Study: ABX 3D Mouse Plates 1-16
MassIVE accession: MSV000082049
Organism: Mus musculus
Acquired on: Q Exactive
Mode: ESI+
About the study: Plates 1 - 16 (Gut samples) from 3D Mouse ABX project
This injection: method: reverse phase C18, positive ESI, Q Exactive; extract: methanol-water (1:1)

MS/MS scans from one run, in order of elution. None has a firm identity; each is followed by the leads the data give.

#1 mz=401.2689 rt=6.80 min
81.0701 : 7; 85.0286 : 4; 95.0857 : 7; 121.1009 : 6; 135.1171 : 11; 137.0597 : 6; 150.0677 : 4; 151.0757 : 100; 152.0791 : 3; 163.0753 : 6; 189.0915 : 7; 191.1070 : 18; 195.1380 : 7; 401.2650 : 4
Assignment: Likely formula C25H36O4 ([M+H]+, ion C25H37O4+). (p = 0.88).
Candidates for C25H36O4 [M+H]+, with the chance of each: 11'-carboxy-gamma-tocotrienol, CC(=CCCC1(C)CCc2cc(O)c(C)c(C)c2O1)CCC=C(C)CCC(=O)O, p=51%; CCCOC(=O)C(C)=CCCC(C)=CCCC1(C)CCc2cc(O)cc(C)c2O1, p=8%; none of these, p=41%

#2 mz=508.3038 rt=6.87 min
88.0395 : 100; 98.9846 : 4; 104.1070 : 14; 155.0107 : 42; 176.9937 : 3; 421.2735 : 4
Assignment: Assigned ions: 155.0107 C3H8O5P+, 104.1070 C5H14NO+, 88.0395 C3H6NO2+. Tentative composition C24H47NO8P+. Likely class: Glycerophospholipids. (p = 0.81)

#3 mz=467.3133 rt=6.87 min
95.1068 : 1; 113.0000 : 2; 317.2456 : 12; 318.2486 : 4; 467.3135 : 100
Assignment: Tentative composition C28H44NaO4+. (p = 0.77)

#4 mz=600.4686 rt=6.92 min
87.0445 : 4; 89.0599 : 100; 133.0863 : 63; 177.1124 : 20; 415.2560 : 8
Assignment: Peaks explained: 133.0863 C6H13O3+, 89.0599 C4H9O2+. Likely Polidocanol, CCCCCCCCCCCCOCCOCCOCCOCCOCCOCCOCCOCCOCCO or a close isomer (C30H62O10, [M+NH4]+). Likely class: Organooxygen compounds. (p = 0.86).
Candidates for C30H62O10 [M+NH4]+, with the chance of each: Polidocanol, CCCCCCCCCCCCOCCOCCOCCOCCOCCOCCOCCOCCOCCO, p=86%; none of these, p=14%

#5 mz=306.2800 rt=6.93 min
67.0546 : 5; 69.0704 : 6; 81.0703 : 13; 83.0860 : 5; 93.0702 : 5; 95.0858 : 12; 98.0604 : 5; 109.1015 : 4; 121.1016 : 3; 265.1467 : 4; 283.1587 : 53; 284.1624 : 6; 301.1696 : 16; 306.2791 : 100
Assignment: Tentative composition C20H36NO+. A better scan would help confirm this.

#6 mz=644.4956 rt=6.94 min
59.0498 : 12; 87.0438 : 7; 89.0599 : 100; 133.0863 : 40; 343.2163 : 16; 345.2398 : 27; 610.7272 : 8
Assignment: Assigned ions: 133.0863 C6H13O3+, 89.0599 C4H9O2+. Tentatively CCCCCCCCCCCCOCCOCCOCCOCCOCCOCCOCCOCCOCCOCCO or a related isomer (C32H66O11, [M+NH4]+). Likely class: Organooxygen compounds. (p = 0.60).
Candidates for C32H66O11 [M+NH4]+, with the chance of each: CCCCCCCCCCCCOCCOCCOCCOCCOCCOCCOCCOCCOCCOCCO, p=60%; none of these, p=40%

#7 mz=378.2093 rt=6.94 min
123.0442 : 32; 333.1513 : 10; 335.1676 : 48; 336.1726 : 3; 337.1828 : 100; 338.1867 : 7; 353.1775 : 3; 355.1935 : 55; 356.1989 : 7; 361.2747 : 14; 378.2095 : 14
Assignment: Neutral losses: C2H7N to 333.1513. Fragments with one fitting formula: 123.0442 C7H7O2+. No formula scored well. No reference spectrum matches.

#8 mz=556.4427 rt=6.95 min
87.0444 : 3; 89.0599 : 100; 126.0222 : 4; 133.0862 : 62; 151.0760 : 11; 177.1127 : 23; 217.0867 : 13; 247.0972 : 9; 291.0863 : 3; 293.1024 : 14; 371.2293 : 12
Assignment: Main product ions: 177.1127 C8H17O4+, 133.0862 C6H13O3+, 89.0599 C4H9O2+. Likely Octaethylene glycol monododecyl ether, CCCCCCCCCCCCOCCOCCOCCOCCOCCOCCOCCOCCO or a close isomer (C28H58O9, [M+NH4]+). Likely class: Organooxygen compounds. (p = 0.72).
Candidates for C28H58O9 [M+NH4]+, with the chance of each: Octaethylene glycol monododecyl ether, CCCCCCCCCCCCOCCOCCOCCOCCOCCOCCOCCOCCO, p=72%; none of these, p=28%

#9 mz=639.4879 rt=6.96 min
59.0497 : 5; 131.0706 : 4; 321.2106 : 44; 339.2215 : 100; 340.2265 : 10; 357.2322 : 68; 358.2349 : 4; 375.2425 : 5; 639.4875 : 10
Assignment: Fragments with one fitting formula: 59.0497 C3H7O+. Tentative formulas, best first: C34H73O6P2+ 0.26. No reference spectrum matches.

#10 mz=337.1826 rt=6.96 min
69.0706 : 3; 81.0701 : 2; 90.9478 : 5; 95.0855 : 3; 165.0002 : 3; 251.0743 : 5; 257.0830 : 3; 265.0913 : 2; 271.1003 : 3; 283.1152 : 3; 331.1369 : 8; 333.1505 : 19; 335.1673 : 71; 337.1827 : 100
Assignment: Tentative formulas, best first: C19H29O3S+ 0.28. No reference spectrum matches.

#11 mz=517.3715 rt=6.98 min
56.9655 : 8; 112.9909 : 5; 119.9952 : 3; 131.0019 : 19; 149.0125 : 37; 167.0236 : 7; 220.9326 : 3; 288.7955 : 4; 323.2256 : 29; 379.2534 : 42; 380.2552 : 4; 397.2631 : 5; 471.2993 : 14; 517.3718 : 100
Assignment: The ion is C26H54NaO8+. Another ion of the same compound would help confirm this. Much of the strong signal is not assigned to this ion.

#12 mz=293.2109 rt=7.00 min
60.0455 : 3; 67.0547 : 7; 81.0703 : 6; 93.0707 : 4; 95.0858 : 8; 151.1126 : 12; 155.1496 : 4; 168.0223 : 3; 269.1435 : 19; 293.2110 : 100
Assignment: Main product ions: 151.1126 C10H15O+, 95.0858 C7H11+, 81.0703 C6H9+, 67.0547 C5H7+. Tentative composition C18H29O3+. (p = 0.67)

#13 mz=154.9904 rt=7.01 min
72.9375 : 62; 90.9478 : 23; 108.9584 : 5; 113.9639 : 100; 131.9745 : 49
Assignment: Reads as inorganic or metal-containing ion. (p = 0.80)

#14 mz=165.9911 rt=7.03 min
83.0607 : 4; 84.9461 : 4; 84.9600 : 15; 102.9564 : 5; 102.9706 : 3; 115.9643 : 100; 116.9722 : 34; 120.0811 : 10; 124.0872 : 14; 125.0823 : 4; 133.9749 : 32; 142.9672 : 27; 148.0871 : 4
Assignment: Reads as inorganic or metal-containing ion. (p = 0.80)

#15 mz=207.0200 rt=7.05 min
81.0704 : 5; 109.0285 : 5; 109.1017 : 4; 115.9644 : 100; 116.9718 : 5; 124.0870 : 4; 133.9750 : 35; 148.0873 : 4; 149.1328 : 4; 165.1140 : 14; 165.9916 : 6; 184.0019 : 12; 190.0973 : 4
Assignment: Reads as inorganic or metal-containing ion. A better scan would help confirm this. (p = 0.78)

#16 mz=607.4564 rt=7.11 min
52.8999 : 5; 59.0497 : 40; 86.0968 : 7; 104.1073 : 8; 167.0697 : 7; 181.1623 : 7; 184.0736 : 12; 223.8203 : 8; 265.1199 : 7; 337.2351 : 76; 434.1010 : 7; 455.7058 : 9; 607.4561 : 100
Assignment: Tentative composition C34H64NaO7+. Another ion of the same compound would help confirm this. (p = 0.59)

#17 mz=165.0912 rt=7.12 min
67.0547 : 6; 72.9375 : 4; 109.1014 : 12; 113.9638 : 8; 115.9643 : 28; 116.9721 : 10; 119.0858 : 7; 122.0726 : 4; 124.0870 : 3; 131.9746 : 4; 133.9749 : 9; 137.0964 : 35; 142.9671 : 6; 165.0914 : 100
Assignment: Neutral losses: CO to 137.0964, CH2O2 to 119.0858. Fragment formulas: 137.0964 C9H13O+, 109.1014 C8H13+. Tentative composition C10H13O2+. Possibly formed in the source.

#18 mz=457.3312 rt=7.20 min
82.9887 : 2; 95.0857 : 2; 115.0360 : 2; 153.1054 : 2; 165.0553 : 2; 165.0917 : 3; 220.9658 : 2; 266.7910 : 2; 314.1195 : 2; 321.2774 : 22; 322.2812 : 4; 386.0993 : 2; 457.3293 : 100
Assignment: Fragments with one fitting formula: 165.0917 C10H13O2+, 95.0857 C7H11+. No formula scored well. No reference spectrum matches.

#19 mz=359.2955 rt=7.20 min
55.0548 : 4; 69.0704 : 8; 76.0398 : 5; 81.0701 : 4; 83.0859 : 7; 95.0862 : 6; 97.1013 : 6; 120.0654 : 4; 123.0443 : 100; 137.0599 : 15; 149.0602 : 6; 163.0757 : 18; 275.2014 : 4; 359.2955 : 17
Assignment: Tentative composition C24H39O2+. A better scan would help confirm this. (p = 0.73)

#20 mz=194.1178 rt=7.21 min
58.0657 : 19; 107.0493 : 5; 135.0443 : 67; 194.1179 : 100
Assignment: Neutral losses: C3H9N to 135.0443. Tentatively (4-carboxyphenyl)methyl-trimethylazanium, C[N+](C)(C)Cc1ccc(C(=O)O)cc1 (C11H16NO2, [M]+). (p = 0.58).
Candidates for C11H16NO2 [M]+, with the chance of each: (4-carboxyphenyl)methyl-trimethylazanium, C[N+](C)(C)Cc1ccc(C(=O)O)cc1, p=58%; (3-carboxyphenyl)methyl-trimethylazanium, C[N+](C)(C)Cc1cccc(C(=O)O)c1, p=6%; none of these, p=36%

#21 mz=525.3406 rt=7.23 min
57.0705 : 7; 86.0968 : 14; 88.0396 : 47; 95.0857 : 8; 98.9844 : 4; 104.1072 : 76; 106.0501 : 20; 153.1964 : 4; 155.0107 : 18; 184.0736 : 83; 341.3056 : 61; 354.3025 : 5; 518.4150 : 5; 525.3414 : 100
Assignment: Fragments with one fitting formula: 106.0501 C3H8NO3+, 104.1072 C5H14NO+, 88.0396 C3H6NO2+. No formula scored well. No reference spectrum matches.

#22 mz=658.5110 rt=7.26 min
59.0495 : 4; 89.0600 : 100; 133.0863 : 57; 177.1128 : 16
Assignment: Assigned ions: 177.1128 C8H17O4+, 133.0863 C6H13O3+, 89.0600 C4H9O2+. Likely formula C33H68O11 ([M+NH4]+, ion C33H72NO11+). Likely class: Organooxygen compounds. (p = 0.78).
Candidates for C33H68O11 [M+NH4]+, with the chance of each: C13-Alcohol-10-ethoxylate, CCCCCCCCCCCCCOCCOCCOCCOCCOCCOCCOCCOCCOCCOCCO, p=23%; CCCCCCCCCCCC(C)OCCOCCOCCOCCOCCOCCOCCOCCOCCOCCO, p=20%; CC(C)CCCCCCCCCCOCCOCCOCCOCCOCCOCCOCCOCCOCCOCCO, p=5%; none of these, p=52%

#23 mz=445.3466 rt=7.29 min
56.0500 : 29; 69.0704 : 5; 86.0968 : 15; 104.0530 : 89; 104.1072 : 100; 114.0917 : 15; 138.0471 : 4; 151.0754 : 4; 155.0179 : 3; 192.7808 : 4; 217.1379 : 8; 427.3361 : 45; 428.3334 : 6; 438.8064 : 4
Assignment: Neutral losses: H2O to 427.3361. Likely formula C24H48N2O3S ([M+H]+, ion C24H49N2O3S+). (p = 0.74).
Candidates for C24H48N2O3S [M+H]+, with the chance of each: CCCCCCCCCCCCCC(=O)NC(CCSC)C(=O)NC(CO)C(C)C (in silico), p=17%; none of these, p=83%

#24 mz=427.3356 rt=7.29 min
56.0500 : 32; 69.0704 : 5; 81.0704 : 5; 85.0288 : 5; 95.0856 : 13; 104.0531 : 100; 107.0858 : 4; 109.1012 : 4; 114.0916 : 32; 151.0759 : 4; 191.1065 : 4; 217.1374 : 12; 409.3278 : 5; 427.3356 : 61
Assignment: Tentative composition C24H47N2O2S+. Another ion of the same compound would help confirm this. (p = 0.72)

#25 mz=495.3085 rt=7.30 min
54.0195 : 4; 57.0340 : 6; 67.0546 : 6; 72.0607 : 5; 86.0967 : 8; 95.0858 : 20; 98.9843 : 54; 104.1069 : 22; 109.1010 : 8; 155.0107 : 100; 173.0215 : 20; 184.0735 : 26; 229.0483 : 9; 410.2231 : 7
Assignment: Peaks explained: 173.0215 C3H10O6P+, 155.0107 C3H8O5P+, 98.9843 H4O4P+, 95.0858 C7H11+. A weak lead: LPG O-18:2, C24H47O8P, [M+H]+. (p = 0.65)

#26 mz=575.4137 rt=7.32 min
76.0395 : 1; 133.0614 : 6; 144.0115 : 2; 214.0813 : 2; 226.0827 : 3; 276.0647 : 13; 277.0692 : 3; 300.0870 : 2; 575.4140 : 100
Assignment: Tentative composition C29H60NaO9+. Another ion of the same compound would help confirm this.

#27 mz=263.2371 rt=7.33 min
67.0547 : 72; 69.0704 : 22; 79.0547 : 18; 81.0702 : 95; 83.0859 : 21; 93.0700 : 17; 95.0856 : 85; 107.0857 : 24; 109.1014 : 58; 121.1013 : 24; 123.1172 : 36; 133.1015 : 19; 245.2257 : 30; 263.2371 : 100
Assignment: Neutral losses: H2O to 245.2257. Main product ions: 95.0856 C7H11+, 81.0702 C6H9+. The ion is C18H31O+. Likely class: Fatty Acyls. (p = 1.00)

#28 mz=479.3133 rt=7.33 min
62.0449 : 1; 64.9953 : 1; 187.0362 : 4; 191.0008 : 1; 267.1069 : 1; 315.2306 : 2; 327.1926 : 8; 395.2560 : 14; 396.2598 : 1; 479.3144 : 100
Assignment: Tentative composition C29H44NaO4+. A better scan would help confirm this. (p = 0.84)

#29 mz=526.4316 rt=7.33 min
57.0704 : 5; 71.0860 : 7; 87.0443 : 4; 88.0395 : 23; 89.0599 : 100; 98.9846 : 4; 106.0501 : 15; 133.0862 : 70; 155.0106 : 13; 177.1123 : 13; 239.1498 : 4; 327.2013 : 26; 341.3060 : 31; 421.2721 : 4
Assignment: Main product ions: 327.2013 C14H31O8+, 239.1498 C10H23O6+, 71.0860 C5H11+, 57.0704 C4H9+. Tentative composition C27H60NO8+. (p = 0.80)
